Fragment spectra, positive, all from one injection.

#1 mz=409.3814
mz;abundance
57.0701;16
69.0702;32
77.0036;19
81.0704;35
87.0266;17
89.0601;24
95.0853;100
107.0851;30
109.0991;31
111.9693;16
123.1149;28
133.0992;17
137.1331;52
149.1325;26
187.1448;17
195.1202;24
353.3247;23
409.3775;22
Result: Best ion formula, uncertain: C30H49+. Some main peaks are unassigned, so the spectrum may be mixed. It comes off at 1602 s.

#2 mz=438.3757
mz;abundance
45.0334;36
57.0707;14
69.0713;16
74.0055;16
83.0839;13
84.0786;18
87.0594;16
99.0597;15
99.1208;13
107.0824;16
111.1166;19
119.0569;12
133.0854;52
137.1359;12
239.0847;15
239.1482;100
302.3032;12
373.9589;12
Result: Best ion formula, uncertain: C23H52NO6+. This scan alone may not settle the call. (p = 0.73). It comes off at 1615 s.
Annotated peaks: 45.0334 C2H5O+ | 57.0707 C4H9+ | 111.1166 C8H15+ | 239.1482 C10H23O6+ loss of C13H29N | 302.3032 C18H40NO2+ loss of C5H12O4
Possible structures for C23H48O6 [M+NH4]+ (probability): 2-[2-[2-[2-(2-tridecoxyethoxy)ethoxy]ethoxy]ethoxy]ethanol, CCCCCCCCCCCCCOCCOCCOCCOCCOCCO: 0.24 | CCCCCCCCCC(CCC)OCCOCCOCCOCCOCCO: 0.03 | something else: 0.73

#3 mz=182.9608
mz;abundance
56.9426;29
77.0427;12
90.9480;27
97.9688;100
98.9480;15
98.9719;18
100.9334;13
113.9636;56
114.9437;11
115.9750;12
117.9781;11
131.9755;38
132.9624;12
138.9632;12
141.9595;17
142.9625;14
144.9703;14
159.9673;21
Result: Likely inorganic or metal-containing ion. This scan alone may not settle the call. (p = 0.78). It comes off at 1643 s.

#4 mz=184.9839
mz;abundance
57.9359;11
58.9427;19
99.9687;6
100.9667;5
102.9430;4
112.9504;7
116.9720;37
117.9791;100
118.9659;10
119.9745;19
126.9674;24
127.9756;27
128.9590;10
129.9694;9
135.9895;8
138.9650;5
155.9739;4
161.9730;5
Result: Likely inorganic or metal-containing ion. (p = 0.80). It comes off at 1633 s.

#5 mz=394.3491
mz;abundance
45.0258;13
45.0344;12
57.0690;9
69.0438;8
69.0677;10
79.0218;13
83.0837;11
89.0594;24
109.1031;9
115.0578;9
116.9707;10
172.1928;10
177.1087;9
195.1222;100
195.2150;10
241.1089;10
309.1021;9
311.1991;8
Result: Best ion formula, uncertain: C21H48NO5+. This spectrum alone may not be enough to confirm it. (p = 0.53). It comes off at 1595 s.
Annotated peaks: 45.0344 C2H5O+ | 57.0690 C4H9+ | 195.1222 C8H19O5+ loss of C13H29N

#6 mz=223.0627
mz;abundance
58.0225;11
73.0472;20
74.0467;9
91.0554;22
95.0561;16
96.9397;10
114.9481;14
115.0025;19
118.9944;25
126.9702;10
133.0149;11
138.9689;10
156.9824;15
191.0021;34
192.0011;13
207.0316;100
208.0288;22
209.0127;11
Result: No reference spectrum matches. Formula: undetermined. It comes off at 1609 s.

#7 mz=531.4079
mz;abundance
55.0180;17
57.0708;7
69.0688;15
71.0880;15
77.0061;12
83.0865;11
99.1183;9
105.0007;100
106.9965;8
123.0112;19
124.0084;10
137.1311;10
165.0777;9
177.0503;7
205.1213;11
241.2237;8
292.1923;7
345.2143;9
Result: [M+H]+ of C30H58O5S; a weak lead is CCCCCCCCCCCCOC(=O)CCSCCC(=O)OCCCCCCC(O)CCCCC or something close to it. Class: Carboxylic acids and derivatives. (p = 0.58). It comes off at 1519 s.
Annotated peaks: 55.0180 C3H3O+ | 57.0708 C4H9+ | 69.0688 C5H9+ | 77.0061 C2H5OS+ | 83.0865 C6H11+ | 105.0007 C3H5O2S+ | 106.9965 C2H3O5+ | 123.0112 C3H7O3S+ | 137.1311 C10H17+ | 205.1213 C13H17O2+
Possible structures for C30H58O5S [M+H]+ (probability): Didodecyl 3,3'-sulphinylbispropionate, CCCCCCCCCCCCOC(=O)CC[S+]([O-])CCC(=O)OCCCCCCCCCCCC: 0.26 | CCCCCCCCCCCCOC(=O)CCSCCC(=O)OCCCCCCC(O)CCCCC: 0.12 | CCCCCCCCCCCCOC(=O)CCSCC(O)C(=O)OCCCCCCCCCCCC: 0.05 | something else: 0.57

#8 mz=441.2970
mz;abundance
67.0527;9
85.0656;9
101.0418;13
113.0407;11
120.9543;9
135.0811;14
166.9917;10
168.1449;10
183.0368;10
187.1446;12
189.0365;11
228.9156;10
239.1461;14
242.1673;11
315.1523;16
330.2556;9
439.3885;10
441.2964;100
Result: Best ion formula, uncertain: C28H41O4+. This scan alone may not settle the call. It comes off at 1599 s.

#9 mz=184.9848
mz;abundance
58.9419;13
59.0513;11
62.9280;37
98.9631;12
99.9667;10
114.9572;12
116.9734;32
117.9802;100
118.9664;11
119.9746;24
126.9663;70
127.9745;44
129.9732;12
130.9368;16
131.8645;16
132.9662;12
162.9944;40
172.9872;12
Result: Likely inorganic or metal-containing ion. (p = 0.80). It comes off at 1598 s.

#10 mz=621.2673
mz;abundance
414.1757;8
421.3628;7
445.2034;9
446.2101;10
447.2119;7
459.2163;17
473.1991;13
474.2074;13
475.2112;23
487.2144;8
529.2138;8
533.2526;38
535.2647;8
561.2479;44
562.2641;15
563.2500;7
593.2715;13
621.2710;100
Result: Best ion formula, uncertain: C33H42NaO10+. This scan alone may not settle the call. (p = 0.73). It comes off at 1511 s.
Annotated peaks: 447.2119 C26H32NaO5+ loss of C7H10O5 | 487.2144 C30H31O6+ loss of C3H11NaO4 | 535.2647 C30H40NaO7+ loss of C3H2O3 | 593.2715 C32H42NaO9+ loss of CO | 621.2710 precursor

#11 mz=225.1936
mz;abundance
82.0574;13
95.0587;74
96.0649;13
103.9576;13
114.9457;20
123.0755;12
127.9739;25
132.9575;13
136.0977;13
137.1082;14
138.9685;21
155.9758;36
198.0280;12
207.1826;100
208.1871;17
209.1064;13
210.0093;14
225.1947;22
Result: Best ion formula, uncertain: C13H25N2O+. This scan alone may not settle the call. Some main peaks are unassigned, so the spectrum may be mixed. It comes off at 1576 s.

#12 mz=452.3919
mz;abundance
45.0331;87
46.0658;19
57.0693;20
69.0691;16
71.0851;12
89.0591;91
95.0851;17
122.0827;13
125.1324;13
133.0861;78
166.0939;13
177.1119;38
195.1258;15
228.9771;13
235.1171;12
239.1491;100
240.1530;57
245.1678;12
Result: Best ion formula, uncertain: C24H54NO6+. (p = 0.64). It comes off at 1564 s.
Annotated peaks: 45.0331 C2H5O+ | 57.0693 C4H9+ | 69.0691 C5H9+ | 71.0851 C5H11+ | 95.0851 C7H11+ | 125.1324 C9H17+ | 239.1491 C10H23O6+
Possible structures for C24H50O6 [M+NH4]+ (probability): CCCCCCCCCCCCCCOCCOCCOCCOCCOCCO: 0.43 | CCCCCCCOCCOCCOCCOCCOCCOCCCCCCC: 0.07 | something else: 0.50

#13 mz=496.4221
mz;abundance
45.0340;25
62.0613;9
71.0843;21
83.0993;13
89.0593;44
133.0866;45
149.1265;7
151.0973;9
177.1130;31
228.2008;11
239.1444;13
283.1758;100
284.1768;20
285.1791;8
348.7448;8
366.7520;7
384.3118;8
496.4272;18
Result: Best ion formula, uncertain: C26H58NO7+. (p = 0.67). It comes off at 1450 s.
Annotated peaks: 45.0340 C2H5O+ | 71.0843 C5H11+ | 151.0973 C6H15O4+ | 283.1758 C12H27O7+
Possible structures for C26H54O7 [M+NH4]+ (probability): 3,6,9,12,15,18-Hexaoxadotriacontan-1-ol, CCCCCCCCCCCCCCOCCOCCOCCOCCOCCOCCO: 0.17 | CCCCCCCCCCCCC(C)OCCOCCOCCOCCOCCOCCO (in silico): 0.07 | something else: 0.76

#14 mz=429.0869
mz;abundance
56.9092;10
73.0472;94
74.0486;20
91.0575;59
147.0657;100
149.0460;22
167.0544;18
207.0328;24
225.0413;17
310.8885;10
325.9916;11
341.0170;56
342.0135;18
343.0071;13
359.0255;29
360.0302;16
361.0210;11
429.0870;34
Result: Likely siloxane background ion. This scan alone may not settle the call. (p = 0.93). It comes off at 1579 s.

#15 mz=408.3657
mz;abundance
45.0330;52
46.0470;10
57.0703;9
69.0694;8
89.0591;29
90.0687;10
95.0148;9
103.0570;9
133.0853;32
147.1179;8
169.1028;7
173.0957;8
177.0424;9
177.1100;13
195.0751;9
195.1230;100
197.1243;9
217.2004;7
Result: Best ion formula, uncertain: C22H50NO5+. (p = 0.58). It comes off at 1462 s.
Annotated peaks: 45.0330 C2H5O+ | 57.0703 C4H9+ | 69.0694 C5H9+ | 195.1230 C8H19O5+
Possible structures for C22H46O5 [M+NH4]+ (probability): 2-[2-[2-(2-tetradecoxyethoxy)ethoxy]ethoxy]ethanol, CCCCCCCCCCCCCCOCCOCCOCCOCCO: 0.39 | something else: 0.61

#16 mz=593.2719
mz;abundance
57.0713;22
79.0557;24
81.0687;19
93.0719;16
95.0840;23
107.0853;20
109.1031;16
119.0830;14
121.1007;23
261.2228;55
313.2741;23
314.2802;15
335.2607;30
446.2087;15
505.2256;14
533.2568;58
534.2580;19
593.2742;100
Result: Best ion formula, uncertain: C35H37N4O5+. This scan alone may not settle the call. It comes off at 1498 s.

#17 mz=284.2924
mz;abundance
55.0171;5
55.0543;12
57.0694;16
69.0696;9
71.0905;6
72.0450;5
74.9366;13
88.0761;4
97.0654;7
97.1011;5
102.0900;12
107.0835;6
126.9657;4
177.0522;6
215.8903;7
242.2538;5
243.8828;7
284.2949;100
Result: Best ion formula, uncertain: C18H38NO+. It comes off at 1543 s.

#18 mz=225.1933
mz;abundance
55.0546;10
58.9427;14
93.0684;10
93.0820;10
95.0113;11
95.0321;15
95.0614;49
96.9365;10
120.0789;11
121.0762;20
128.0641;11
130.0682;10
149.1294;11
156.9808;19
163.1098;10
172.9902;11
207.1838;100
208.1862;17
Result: Likely formula C13H24N2O ([M+H]+, ion C13H25N2O+). This scan alone may not settle the call. (p = 0.83). It comes off at 1614 s.
Annotated peaks: 55.0546 C4H7+ loss of C9H18N2O | 95.0614 C5H7N2+ loss of C8H18O | 121.0762 C7H9N2+ loss of C6H16O | 207.1838 C13H23N2+ loss of H2O

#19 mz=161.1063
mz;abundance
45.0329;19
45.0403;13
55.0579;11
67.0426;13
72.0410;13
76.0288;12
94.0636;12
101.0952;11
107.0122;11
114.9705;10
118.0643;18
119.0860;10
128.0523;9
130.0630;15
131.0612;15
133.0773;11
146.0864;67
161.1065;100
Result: Best ion formula, uncertain: C10H13N2+. Some main peaks are unassigned, so the spectrum may be mixed. It comes off at 1588 s.

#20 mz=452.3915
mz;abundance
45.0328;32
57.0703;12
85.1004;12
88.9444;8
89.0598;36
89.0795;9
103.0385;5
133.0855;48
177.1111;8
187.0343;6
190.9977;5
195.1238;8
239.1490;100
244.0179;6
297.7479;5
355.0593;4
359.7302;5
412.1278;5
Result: Best ion formula, uncertain: C24H54NO6+. This scan alone may not settle the call. (p = 0.73). It comes off at 1450 s.
Annotated peaks: 45.0328 C2H5O+ | 57.0703 C4H9+ | 85.1004 C6H13+ | 103.0385 C4H7O3+ | 195.1238 C8H19O5+ | 239.1490 C10H23O6+
Possible structures for C24H50O6 [M+NH4]+ (probability): CCCCCCCCCCCCCCOCCOCCOCCOCCOCCO: 0.27 | CCCCCCCOCCOCCOCCOCCOCCOCCCCCCC: 0.06 | something else: 0.67

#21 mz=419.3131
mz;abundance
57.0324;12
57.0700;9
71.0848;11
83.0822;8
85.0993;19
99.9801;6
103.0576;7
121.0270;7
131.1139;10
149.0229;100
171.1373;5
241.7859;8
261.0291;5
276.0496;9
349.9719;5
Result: Likely formula C26H42O4 ([M+H]+, ion C26H43O4+). This scan alone may not settle the call. (p = 0.77). It comes off at 1497 s.
Annotated peaks: 57.0324 C3H5O+ | 57.0700 C4H9+ | 71.0848 C5H11+ | 121.0270 C7H5O2+ | 149.0229 C8H5O3+ | 171.1373 C10H19O2+
Possible structures for C26H42O4 [M+H]+ (probability): Diisononyl phthalate, CC(C)CCCCCCOC(=O)c1ccccc1C(=O)OCCCCCCC(C)C: 0.12 | Octyl decyl phthalate, CCCCCCCCCCOC(=O)c1ccccc1C(=O)OCCCCCCCC: 0.03 | something else: 0.85

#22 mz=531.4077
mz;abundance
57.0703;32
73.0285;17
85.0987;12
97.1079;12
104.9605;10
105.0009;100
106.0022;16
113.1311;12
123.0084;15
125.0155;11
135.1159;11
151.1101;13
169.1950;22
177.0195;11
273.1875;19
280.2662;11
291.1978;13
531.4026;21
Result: Likely formula C30H58O5S ([M+H]+, ion C30H59O5S+). (p = 0.77). It comes off at 1547 s.
Annotated peaks: 57.0703 C4H9+ | 73.0285 C3H5O2+ | 105.0009 C3H5O2S+ | 113.1311 C8H17+ | 135.1159 C10H15+ | 169.1950 C12H25+ | 273.1875 C15H29O2S+ | 291.1978 C15H31O3S+ | 531.4026 precursor
Possible structures for C30H58O5S [M+H]+ (probability): Didodecyl 3,3'-sulphinylbispropionate, CCCCCCCCCCCCOC(=O)CC[S+]([O-])CCC(=O)OCCCCCCCCCCCC: 0.30 | something else: 0.70

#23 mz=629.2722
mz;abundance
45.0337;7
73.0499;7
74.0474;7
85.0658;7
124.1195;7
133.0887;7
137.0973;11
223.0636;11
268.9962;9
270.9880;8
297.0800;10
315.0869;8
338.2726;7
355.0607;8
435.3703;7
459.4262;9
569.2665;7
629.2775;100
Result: Best ion formula, uncertain: C36H38N4NaO5+. Another ion of the same compound would help confirm this. (p = 0.77). It comes off at 1618 s.
Annotated peaks: 45.0337 C2H5O+ | 85.0658 C5H9O+ | 223.0636 C14H9NO2+• | 297.0800 C20H11NO2+• | 569.2665 C35H36N3NaO3+• | 629.2775 precursor

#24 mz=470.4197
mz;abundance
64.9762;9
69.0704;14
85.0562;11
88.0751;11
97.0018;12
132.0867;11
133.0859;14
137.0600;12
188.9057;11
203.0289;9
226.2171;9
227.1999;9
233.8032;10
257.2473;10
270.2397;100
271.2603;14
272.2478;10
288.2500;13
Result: The ion is C28H56NO4+. Some main peaks are unassigned, so the spectrum may be mixed. It comes off at 1542 s.

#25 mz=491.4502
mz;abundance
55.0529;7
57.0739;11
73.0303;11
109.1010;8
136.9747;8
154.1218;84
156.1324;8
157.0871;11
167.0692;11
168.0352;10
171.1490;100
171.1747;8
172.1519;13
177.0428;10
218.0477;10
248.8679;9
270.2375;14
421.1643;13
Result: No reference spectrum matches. Formula: undetermined. By mass alone: 171.1747 C11H23O+, 109.1010 C8H13+, 55.0529 C4H7+. It comes off at 1611 s.

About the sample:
Species: Nepenthes x ventrata
Instrument: Bruker Daltonics maXis series
Run details: method: diluted 1:10 injection, positive mode; extract: polar (methanol buffer); material: pitcher tissue; treatment: fed Drosophila melanogaster; time: 72 h
Data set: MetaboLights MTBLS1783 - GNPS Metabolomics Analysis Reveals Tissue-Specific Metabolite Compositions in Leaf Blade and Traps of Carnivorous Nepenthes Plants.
